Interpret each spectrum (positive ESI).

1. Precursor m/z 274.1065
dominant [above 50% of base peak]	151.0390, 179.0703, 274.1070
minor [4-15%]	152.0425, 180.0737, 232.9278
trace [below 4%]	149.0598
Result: Formula candidates: C15H16NO4+ (63% of fragment height). Top candidate: [M+H]+ of C15H15NO4. If C15H16NO4+: assigned ions: 179.0703 C10H11O3+, 151.0390 C8H7O3+. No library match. RT 1.4 min.

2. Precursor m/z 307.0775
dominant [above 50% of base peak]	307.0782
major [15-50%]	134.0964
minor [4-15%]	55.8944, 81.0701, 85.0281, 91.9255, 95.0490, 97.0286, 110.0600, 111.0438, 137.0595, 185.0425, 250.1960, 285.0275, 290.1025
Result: The ion is C13H16NaO7+. This scan alone may not settle the call. RT 1.4 min.

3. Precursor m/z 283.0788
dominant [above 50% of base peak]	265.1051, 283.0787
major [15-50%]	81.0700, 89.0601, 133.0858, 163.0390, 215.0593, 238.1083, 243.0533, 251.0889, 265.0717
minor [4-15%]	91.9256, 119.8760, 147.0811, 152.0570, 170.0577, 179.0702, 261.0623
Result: Ion formula probably C11H16NaO7+. This ion alone may not settle the call. RT 1.4 min.

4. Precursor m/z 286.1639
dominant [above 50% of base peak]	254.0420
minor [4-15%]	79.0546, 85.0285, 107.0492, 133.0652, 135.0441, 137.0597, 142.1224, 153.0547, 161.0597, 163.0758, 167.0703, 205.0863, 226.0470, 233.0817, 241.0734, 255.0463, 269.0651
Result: Low-mass fragments fit 153.0547 C8H9O3+, 107.0492 C7H7O+, 85.0285 C4H5O2+, 79.0546 C6H7+. Formula: undetermined. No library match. RT 1.4 min.

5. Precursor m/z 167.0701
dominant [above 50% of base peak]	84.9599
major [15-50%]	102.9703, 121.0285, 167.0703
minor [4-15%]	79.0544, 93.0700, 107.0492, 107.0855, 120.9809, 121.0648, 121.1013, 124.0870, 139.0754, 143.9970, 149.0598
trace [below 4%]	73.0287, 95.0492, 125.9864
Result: C9H11O3+; most likely C9H10O3 as [M+H]+. No structure assigned. Much of the strong signal is not assigned to this ion. RT 1.4 min.

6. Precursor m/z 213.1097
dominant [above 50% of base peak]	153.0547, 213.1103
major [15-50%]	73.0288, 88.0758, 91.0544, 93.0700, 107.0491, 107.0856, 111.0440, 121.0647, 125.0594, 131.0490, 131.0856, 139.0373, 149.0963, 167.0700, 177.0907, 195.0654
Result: Ion formula probably C9H18NaO4+. The call may need more than this one scan. RT 1.4 min.

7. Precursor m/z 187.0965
dominant [above 50% of base peak]	123.0805 [C8H11O+]
major [15-50%]	55.9349, 81.0701 [C6H9+], 84.0446, 88.0217, 95.0855 [C7H11+], 123.9456, 126.0549, 127.0390 [C6H7O3+], 128.9509, 141.0908 [C8H13O2+], 151.0754 [C9H11O2+], 155.0340, 163.9404, 169.0863 [C9H13O3+], 181.9510
minor [4-15%]	79.0545 [C6H7+], 105.9347
Result: C9H15O4+; most likely C9H14O4 as [M+H]+. No structure assigned. RT 1.4 min.

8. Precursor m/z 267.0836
dominant [above 50% of base peak]	267.0837 [C11H16NaO6+ (precursor)]
major [15-50%]	105.0337 [C7H5O+]
minor [4-15%]	94.0653, 107.0492 [C7H7O+], 119.0488 [C8H7O+], 121.0651 [C8H9O+], 125.0596 [C7H9O2+], 136.0619, 225.1095
trace [below 4%]	56.9652, 69.0339 [C4H5O+], 124.0870, 133.0652 [C9H9O+], 137.0606 [C8H9O2+], 161.0586, 244.8876, 249.0757, 250.1433
Result: Ion formula probably C11H16NaO6+. This ion alone may not settle the call. RT 1.4 min.

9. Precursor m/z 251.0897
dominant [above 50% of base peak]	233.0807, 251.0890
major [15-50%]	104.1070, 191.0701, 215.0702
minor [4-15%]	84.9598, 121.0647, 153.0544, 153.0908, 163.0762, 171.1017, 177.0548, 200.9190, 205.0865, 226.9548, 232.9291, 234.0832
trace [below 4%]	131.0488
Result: Ion formula probably C11H16NaO5+. This ion alone may not settle the call. RT 1.5 min.

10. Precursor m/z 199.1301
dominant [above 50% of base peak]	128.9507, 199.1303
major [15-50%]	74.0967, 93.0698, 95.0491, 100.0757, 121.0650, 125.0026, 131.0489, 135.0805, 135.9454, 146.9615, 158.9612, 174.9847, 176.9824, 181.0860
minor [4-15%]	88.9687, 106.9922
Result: Formula: undetermined. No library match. RT 1.5 min.

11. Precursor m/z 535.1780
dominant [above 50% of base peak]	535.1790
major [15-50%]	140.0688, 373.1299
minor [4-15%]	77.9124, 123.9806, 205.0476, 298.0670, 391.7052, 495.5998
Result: Ion formula probably C24H32NaO12+. RT 1.5 min.

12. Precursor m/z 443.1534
dominant [above 50% of base peak]	443.1532 [C18H28NaO11+ (precursor)]
major [15-50%]	140.0684
minor [4-15%]	131.0494 [C9H7O+], 185.0417 [C6H10NaO5+], 206.0555 [C9H11NaO4+•]
trace [below 4%]	53.9433, 131.9545, 163.0753 [C10H11O2+], 199.1310 [C9H20NaO3+], 328.7457
Result: C18H28NaO11+; most likely C18H28O11 as [M+Na]+. No structure assigned. This scan alone may not settle the call. RT 1.5 min.

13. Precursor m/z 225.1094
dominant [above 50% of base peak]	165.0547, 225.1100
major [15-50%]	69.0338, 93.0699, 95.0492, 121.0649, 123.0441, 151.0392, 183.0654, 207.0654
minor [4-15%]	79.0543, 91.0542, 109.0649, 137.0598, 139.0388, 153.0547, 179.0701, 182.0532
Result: Ion formula probably C10H18NaO4+. This scan alone may not settle the call. RT 1.5 min.

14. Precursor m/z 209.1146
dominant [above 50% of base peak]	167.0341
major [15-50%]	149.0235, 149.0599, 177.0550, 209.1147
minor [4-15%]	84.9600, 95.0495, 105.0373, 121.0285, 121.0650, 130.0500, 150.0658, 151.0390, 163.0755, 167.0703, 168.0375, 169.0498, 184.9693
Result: Ion formula probably C10H18NaO3+. The call may need more than this one scan. Much of the strong signal is not assigned to this ion. RT 1.5 min.

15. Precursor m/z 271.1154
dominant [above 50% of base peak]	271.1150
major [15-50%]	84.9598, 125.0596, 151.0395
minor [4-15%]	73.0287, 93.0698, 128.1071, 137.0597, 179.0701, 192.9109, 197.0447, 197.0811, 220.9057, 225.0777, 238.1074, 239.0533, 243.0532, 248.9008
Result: Ion formula probably C11H20NaO6+. This ion alone may not settle the call. RT 1.6 min.

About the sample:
Source: Mus musculus
Mass spectrometer: Q Exactive
Study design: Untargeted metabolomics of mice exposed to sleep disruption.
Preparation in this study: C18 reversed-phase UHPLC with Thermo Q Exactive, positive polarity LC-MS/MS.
Strain: C57BL/6N
Method: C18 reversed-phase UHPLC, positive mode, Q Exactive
Treatment: sleep disruption (group not specified)
Title: ONR MouseStudy
Keywords: Sleep disruption
